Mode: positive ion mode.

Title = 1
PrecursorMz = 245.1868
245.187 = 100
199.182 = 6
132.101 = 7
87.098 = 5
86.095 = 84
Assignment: Ion formula C12H25N2O3+; adduct and structure open. A better scan would help confirm this. Retention time: 130 s.

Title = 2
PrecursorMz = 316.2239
316.224 = 44 C15H30N3O4+ (precursor)
227.177 = 29
217.156 = 22
201.124 = 74 C9H17N2O3+
199.144 = 90 C10H19N2O2+
173.129 = 100 C8H17N2O2+
171.150 = 43 C9H19N2O+
159.114 = 17
116.069 = 22
86.095 = 58
Assignment: C15H30N3O4+; most likely C15H29N3O4 as [M+H]+. No structure assigned. A better scan would help confirm this. Estimated probability 0.73. Retention time: 130 s.

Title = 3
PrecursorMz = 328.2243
328.225 = 27 C16H30N3O4+ (precursor)
326.207 = 13
229.154 = 11 C11H21N2O3+
215.141 = 17 C13H17N3+•
213.160 = 41 C11H21N2O2+
185.166 = 53
183.151 = 14
129.101 = 12 C6H13N2O+
116.069 = 100 C5H10NO2+
86.095 = 25
Assignment: Tentatively Ile-Val-Pro, CCC(C)C(N)C(=O)NC(C(=O)N1CCCC1C(=O)O)C(C)C or a related isomer (C16H29N3O4, [M+H]+). Estimated probability 0.50. Retention time: 134 s.
Candidates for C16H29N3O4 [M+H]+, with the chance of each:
  Val-Leu-Pro, CC(C)CC(NC(=O)C(N)C(C)C)C(=O)N1CCCC1C(=O)O 4%
  Leu-Val-Pro, CC(C)CC(N)C(=O)NC(C(=O)N1CCCC1C(=O)O)C(C)C 4%
  Val-Ile-Pro, CCC(C)C(NC(=O)C(N)C(C)C)C(=O)N1CCCC1C(=O)O 3%
  Ile-Val-Pro, CCC(C)C(N)C(=O)NC(C(=O)N1CCCC1C(=O)O)C(C)C 3%
  something else 86%

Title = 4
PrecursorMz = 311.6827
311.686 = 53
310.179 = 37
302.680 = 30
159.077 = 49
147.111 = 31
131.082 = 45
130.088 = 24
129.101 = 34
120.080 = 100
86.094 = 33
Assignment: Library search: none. No confident formula. Retention time: 137 s.

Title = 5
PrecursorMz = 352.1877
352.187 = 27 C17H26N3O5+ (precursor)
350.167 = 35
221.095 = 58 C16H13O+
201.126 = 24 C14H17O+
193.098 = 94 C10H13N2O2+
191.082 = 30 C10H11N2O2+
136.076 = 100 C8H10NO+
129.101 = 30
116.068 = 32
86.094 = 44
Assignment: Tentative composition C17H26N3O5+. Estimated probability 0.59. Retention time: 139 s.
Candidates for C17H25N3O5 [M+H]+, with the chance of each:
  Gly-Tyr-Leu, CC(C)CC(NC(=O)C(Cc1ccc(O)cc1)NC(=O)CN)C(=O)O 15%
  Tyr-Gly-Leu, CC(C)CC(NC(=O)CNC(=O)C(N)Cc1ccc(O)cc1)C(=O)O 10%
  Gly-Tyr-Ile, CCC(C)C(NC(=O)C(Cc1ccc(O)cc1)NC(=O)CN)C(=O)O 9%
  Tyr-Gly-Ile, CCC(C)C(NC(=O)CNC(=O)C(N)Cc1ccc(O)cc1)C(=O)O 7%
  something else 59%

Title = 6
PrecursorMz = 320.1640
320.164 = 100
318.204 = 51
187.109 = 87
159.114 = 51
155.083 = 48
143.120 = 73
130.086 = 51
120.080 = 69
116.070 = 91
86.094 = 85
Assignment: Tentative composition C13H26N3O4S+. A better scan would help confirm this. Retention time: 140 s.

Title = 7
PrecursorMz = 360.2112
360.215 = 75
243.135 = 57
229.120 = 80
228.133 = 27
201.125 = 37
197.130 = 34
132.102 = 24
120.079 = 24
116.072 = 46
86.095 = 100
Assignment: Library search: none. No confident formula. Small ions: 132.102 C6H14NO2+. Retention time: 140 s.

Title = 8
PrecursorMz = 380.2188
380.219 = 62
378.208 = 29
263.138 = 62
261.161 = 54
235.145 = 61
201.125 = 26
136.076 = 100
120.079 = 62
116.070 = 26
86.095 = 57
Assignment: C19H30N3O5+; most likely C19H29N3O5 as [M+H]+. No structure assigned. Retention time: 140 s.

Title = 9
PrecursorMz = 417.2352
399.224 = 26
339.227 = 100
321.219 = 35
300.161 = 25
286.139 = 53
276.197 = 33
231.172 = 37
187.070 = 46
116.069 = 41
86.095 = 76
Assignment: Tentative composition C18H33N4O7+. Retention time: 140 s.

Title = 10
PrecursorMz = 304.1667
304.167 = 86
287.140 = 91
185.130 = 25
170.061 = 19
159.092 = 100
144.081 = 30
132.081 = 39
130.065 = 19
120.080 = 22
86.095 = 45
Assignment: Ion formula C16H22N3O3+; adduct and structure open. A better scan would help confirm this. Retention time: 142 s.

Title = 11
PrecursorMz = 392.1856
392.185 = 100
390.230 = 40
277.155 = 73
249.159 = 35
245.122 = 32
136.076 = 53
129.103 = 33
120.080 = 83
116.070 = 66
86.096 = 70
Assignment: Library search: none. No confident formula. Small ions: 136.076 C8H10NO+, 129.103 C6H13N2O+, 120.080 C8H10N+, 116.070 C5H10NO2+, 86.096 C5H12N+. Retention time: 143 s.

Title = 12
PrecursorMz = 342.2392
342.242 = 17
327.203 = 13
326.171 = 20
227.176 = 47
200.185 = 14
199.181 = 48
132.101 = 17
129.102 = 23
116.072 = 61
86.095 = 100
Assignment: Tentative composition C17H32N3O4+. Retention time: 144 s.

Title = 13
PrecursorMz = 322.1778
322.179 = 40 C16H24N3O4+ (precursor)
320.168 = 27
205.100 = 37
189.123 = 35 C8H17N2O3+
177.104 = 64
130.089 = 25
120.080 = 100 C8H10N+
116.071 = 45 C5H10NO2+
104.052 = 29
86.096 = 99 C5H12N+
Assignment: Tentatively Gly-Phe-Val, CC(C)C(NC(=O)C(Cc1ccccc1)NC(=O)CN)C(=O)O or a related isomer (C16H23N3O4, [M+H]+). Estimated probability 0.52. Retention time: 145 s.
Candidates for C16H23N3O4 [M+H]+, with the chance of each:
  Gly-Phe-Val, CC(C)C(NC(=O)C(Cc1ccccc1)NC(=O)CN)C(=O)O 52%
  something else 48%

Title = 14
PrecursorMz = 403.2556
403.256 = 51 C18H35N4O6+ (precursor)
385.244 = 24 C18H33N4O5+
284.195 = 31 C14H26N3O3+
233.151 = 63
201.126 = 28
171.113 = 21 C8H15N2O2+
143.118 = 41 C7H15N2O+
129.101 = 29 C6H13N2O+
116.069 = 26
86.095 = 100
Assignment: C18H35N4O6+; most likely C18H34N4O6 as [M+H]+. No structure assigned. Estimated probability 0.91. Retention time: 146 s.

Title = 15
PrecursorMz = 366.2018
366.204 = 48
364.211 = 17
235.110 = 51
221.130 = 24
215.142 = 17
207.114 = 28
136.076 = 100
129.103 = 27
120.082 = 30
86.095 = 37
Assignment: Tentative composition C18H28N3O5+. A better scan would help confirm this. Retention time: 146 s.

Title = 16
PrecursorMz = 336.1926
334.176 = 31
229.156 = 35 C14H19N3+•
203.086 = 30
191.118 = 23 C11H15N2O+
175.087 = 29 C10H11N2O+
129.103 = 36 C6H13N2O+
120.080 = 100 C8H10N+
116.069 = 38
110.070 = 29
86.094 = 62
Assignment: C17H26N3O4+; most likely C17H25N3O4 as [M+H]+. No structure assigned. Estimated probability 0.80. Retention time: 148 s.
Candidates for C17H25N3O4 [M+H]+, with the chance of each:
  Leu-Phe-Gly, CC(C)CC(N)C(=O)NC(Cc1ccccc1)C(=O)NCC(=O)O 14%
  Leu-Gly-Phe, CC(C)CC(N)C(=O)NCC(=O)NC(Cc1ccccc1)C(=O)O 13%
  Gly-Leu-Phe, CC(C)CC(NC(=O)CN)C(=O)NC(Cc1ccccc1)C(=O)O 9%
  Phe-Gly-Leu, CC(C)CC(NC(=O)CNC(=O)C(N)Cc1ccccc1)C(=O)O 4%
  something else 60%

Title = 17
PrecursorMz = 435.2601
435.259 = 24 C22H35N4O5+ (precursor)
433.235 = 20
329.685 = 23
329.185 = 100 C19H25N2O3+
318.179 = 18 C17H24N3O3+
213.161 = 50
185.165 = 56 C10H21N2O+
129.103 = 18
120.079 = 19
86.095 = 44 C5H12N+
Assignment: Tentative composition C22H35N4O5+. A better scan would help confirm this. Estimated probability 0.57. Retention time: 149 s.

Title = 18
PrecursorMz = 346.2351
346.238 = 20
344.208 = 17
215.139 = 83 C10H19N2O3+
187.144 = 100 C9H19N2O2+
171.116 = 17 C13H15+
143.117 = 17 C7H15N2O+
132.101 = 21 C6H14NO2+
120.081 = 40 C8H10N+
116.070 = 31 C5H10NO2+
86.095 = 31
Assignment: C16H32N3O5+; most likely C16H31N3O5 as [M+H]+. No structure assigned. A better scan would help confirm this. Estimated probability 0.84. Retention time: 151 s.

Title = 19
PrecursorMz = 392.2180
392.217 = 100 C20H30N3O5+ (precursor)
261.092 = 21
231.115 = 14
229.155 = 73 C11H21N2O3+
229.119 = 33 C10H17N2O4+
201.124 = 18
136.075 = 36 C8H10NO+
120.080 = 36 C8H10N+
116.070 = 23 C5H10NO2+
86.095 = 22
Assignment: C20H30N3O5+; most likely C20H29N3O5 as [M+H]+. No structure assigned. Estimated probability 0.72. Retention time: 152 s.
Candidates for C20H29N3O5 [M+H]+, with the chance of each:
  Tyr-Pro-Ile, CCC(C)C(NC(=O)C1CCCN1C(=O)C(N)Cc1ccc(O)cc1)C(=O)O 8%
  Tyr-Pro-Leu, CC(C)CC(NC(=O)C1CCCN1C(=O)C(N)Cc1ccc(O)cc1)C(=O)O 7%
  something else 85%

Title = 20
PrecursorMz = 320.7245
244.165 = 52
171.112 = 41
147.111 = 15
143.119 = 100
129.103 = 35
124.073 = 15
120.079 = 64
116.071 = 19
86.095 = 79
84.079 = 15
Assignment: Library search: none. No confident formula. Small ions: 116.071 C5H10NO2+. Retention time: 152 s.

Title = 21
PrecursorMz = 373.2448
373.244 = 70 C17H33N4O5+ (precursor)
356.215 = 27
355.232 = 26 C17H31N4O4+
243.135 = 33 C11H19N2O4+
215.140 = 54
197.129 = 44 C10H17N2O2+
132.101 = 73 C6H14NO2+
116.069 = 36
86.095 = 100
84.081 = 25 C5H10N+
Assignment: Tentative composition C17H33N4O5+. Estimated probability 0.59. Retention time: 152 s.
Candidates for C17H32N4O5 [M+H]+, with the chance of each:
  Leu-Gln-Ile, CCC(C)C(NC(=O)C(CCC(N)=O)NC(=O)C(N)CC(C)C)C(=O)O 6%
  Gln-Ile-Leu, CCC(C)C(NC(=O)C(N)CCC(N)=O)C(=O)NC(CC(C)C)C(=O)O 5%
  something else 89%

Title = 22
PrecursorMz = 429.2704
429.272 = 22 C20H37N4O6+ (precursor)
427.255 = 19
415.256 = 18 C19H35N4O6+
243.136 = 23
229.156 = 100 C14H19N3+•
215.140 = 76 C13H17N3+•
173.129 = 24 C8H17N2O2+
120.081 = 30 C8H10N+
116.070 = 27 C5H10NO2+
86.095 = 38 C5H12N+
Assignment: Tentative composition C20H37N4O6+. Estimated probability 0.80. Retention time: 152 s.

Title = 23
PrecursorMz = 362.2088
362.208 = 100 C19H28N3O4+ (precursor)
360.197 = 8
264.147 = 6 C14H20N2O3+•
263.139 = 32 C14H19N2O3+
248.148 = 6
247.145 = 54 C14H19N2O2+
230.119 = 7
201.140 = 6
120.080 = 42 C8H10N+
116.070 = 27 C5H10NO2+
Assignment: Tentatively Val-Phe-Pro, CC(C)C(N)C(=O)NC(Cc1ccccc1)C(=O)N1CCCC1C(=O)O or a related isomer (C19H27N3O4, [M+H]+). Likely class: Carboxylic acids and derivatives. Estimated probability 0.52. Retention time: 154 s.

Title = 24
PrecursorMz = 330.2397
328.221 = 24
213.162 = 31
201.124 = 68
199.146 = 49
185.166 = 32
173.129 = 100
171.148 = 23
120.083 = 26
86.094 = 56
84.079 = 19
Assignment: Ion formula C16H32N3O4+; adduct and structure open. A better scan would help confirm this. Retention time: 154 s.

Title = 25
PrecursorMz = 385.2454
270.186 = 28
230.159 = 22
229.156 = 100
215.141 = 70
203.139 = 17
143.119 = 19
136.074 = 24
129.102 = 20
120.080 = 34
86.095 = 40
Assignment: C18H33N4O5+; most likely C18H32N4O5 as [M+H]+. No structure assigned. Retention time: 154 s.

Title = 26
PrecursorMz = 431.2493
431.251 = 47 C19H35N4O7+ (precursor)
429.270 = 29
415.254 = 21
229.156 = 18 C14H19N3+•
215.141 = 100 C13H17N3+•
203.136 = 17
201.124 = 41 C9H17N2O3+
187.145 = 18
173.130 = 24
86.095 = 52
Assignment: Tentative composition C19H35N4O7+. Estimated probability 0.77. Retention time: 154 s.

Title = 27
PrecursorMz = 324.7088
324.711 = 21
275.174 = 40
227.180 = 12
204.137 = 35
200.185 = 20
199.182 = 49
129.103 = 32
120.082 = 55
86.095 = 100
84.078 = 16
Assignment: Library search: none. No confident formula. Retention time: 158 s.

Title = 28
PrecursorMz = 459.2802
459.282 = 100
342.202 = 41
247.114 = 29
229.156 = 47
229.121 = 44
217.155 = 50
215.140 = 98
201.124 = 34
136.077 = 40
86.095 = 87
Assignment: Tentative composition C21H39N4O7+. A better scan would help confirm this. Retention time: 160 s.

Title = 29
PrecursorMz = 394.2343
394.233 = 25 C20H32N3O5+ (precursor)
277.156 = 21 C18H19N3+•
277.122 = 32
263.141 = 45 C17H17N3+•
249.161 = 25
249.124 = 18 C13H17N2O3+
235.143 = 29 C13H19N2O2+
136.076 = 100 C8H10NO+
120.080 = 42 C8H10N+
86.095 = 19
Assignment: Tentatively Tyr-Val-Ile, CCC(C)C(NC(=O)C(NC(=O)C(N)Cc1ccc(O)cc1)C(C)C)C(=O)O or a related isomer (C20H31N3O5, [M+H]+). Estimated probability 0.50. Retention time: 161 s.

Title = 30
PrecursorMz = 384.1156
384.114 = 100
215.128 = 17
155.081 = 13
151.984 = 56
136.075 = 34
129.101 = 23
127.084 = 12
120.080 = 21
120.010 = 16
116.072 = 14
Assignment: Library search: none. No confident formula. Small ions: 120.080 C8H10N+. Retention time: 162 s.

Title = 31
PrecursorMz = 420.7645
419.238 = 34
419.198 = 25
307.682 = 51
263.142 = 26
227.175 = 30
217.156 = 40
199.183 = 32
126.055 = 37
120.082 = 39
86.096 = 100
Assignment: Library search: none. No confident formula. Small ions: 86.096 C5H12N+. Retention time: 162 s.

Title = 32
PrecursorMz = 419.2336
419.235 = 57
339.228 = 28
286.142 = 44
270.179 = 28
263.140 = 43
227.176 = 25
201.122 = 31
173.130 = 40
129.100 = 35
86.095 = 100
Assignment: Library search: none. No confident formula. Retention time: 163 s.

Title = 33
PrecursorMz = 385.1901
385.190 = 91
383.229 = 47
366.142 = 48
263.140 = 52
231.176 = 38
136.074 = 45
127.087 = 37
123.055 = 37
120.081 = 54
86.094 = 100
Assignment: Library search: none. No confident formula. Small ions: 127.087 C6H11N2O+, 120.081 C8H10N+. Retention time: 164 s.

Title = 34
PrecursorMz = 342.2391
342.239 = 100 C17H32N3O4+ (precursor)
245.187 = 8 C15H23N3+•
229.155 = 74 C11H21N2O3+
227.177 = 14
213.160 = 52 C11H21N2O2+
211.145 = 15
199.179 = 8 C11H23N2O+
185.165 = 30 C10H21N2O+
183.149 = 11 C10H19N2O+
86.095 = 28
Assignment: Tentatively diprotin A, CCC(C)C(N)C(=O)N1CCCC1C(=O)NC(C(=O)O)C(C)CC or a related isomer (C17H31N3O4, [M+H]+). Likely class: Carboxylic acids and derivatives. Estimated probability 0.61. Retention time: 165 s.
Candidates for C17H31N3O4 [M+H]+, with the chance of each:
  diprotin A, CCC(C)C(N)C(=O)N1CCCC1C(=O)NC(C(=O)O)C(C)CC 16%
  something else 84%

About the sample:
Source: Mus musculus
Acquired on: maXis
Preparation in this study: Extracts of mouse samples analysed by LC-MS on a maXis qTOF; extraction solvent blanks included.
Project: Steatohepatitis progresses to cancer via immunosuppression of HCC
